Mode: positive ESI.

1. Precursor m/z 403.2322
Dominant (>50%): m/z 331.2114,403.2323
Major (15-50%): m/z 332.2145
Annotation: C18H36NaO8+; most likely C18H36O8 as [M+Na]+. No structure assigned. Elutes at 269 s.
Structure candidates for C18H36O8 [M+Na]+, most likely first: CC(O)COC(C)COC(C)COC(C)COC(C)COCCC(=O)O 0.30; CCC(C)COCCOCCOCCOCCOCCOCCC(=O)O 0.12; CC(O)COC(C)COC(C)COC(C)COC(C)COC(C)C(=O)O (in silico) 0.03; something else 0.55

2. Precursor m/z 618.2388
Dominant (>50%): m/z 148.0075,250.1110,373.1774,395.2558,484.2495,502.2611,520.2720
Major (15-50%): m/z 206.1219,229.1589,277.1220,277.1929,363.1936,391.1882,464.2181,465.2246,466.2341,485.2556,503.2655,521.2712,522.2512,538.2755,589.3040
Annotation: Tentative composition C26H45NNaO10S2+. Likely class: Steroids and steroid derivatives. Elutes at 270 s.
Structure candidates for C26H45NO10S2 [M+Na]+, most likely first: 3-Sulfocholyltaurine, CC(CCC(=O)NCCS(=O)(=O)O)C1CCC2C3C(O)CC4CC(OS(=O)(=O)O)CCC4(C)C3CC(O)C12C 0.11; CC(CCC(=O)NCCS(=O)(=O)O)C1CCC2C3C(OS(=O)(=O)O)CC4CC(O)CCC4(C)C3CC(O)C12C 0.04; something else 0.85
Peak assignments: 148.0075 C4H6NO3S+; 206.1219 C9H20NO2S+; 466.2341 C21H40NO6S2+; 520.2720 C26H43NNaO6S+ loss of H2O4S; 521.2712 C26H42NaO9+ loss of H3NOS2; 538.2755 C24H44NO10S+ loss of C2HNaS

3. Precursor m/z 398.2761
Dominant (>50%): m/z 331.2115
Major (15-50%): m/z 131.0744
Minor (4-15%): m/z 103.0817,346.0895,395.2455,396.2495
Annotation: C18H40NO8+; most likely C18H36O8 as [M+NH4]+. No structure assigned. This ion alone may not settle the call. Elutes at 269 s.
Peak assignments: 331.2115 C17H31O6+ loss of CH9NO2

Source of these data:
Source: Mus musculus
Instrument: impact
Preparation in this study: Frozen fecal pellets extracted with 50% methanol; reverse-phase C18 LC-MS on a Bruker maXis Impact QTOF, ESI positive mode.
Latitude and longitude as deposited: 32.84 N, 117.26 W
Method: LC-MS C18 positive ESI, maXis Impact
Treatment: Trypanosoma cruzi infection (CL+Luc)
Infection phase: post
Material: feces
Extract: 50% methanol
Health: Chagas disease (infected)
Time: day 10 post-infection
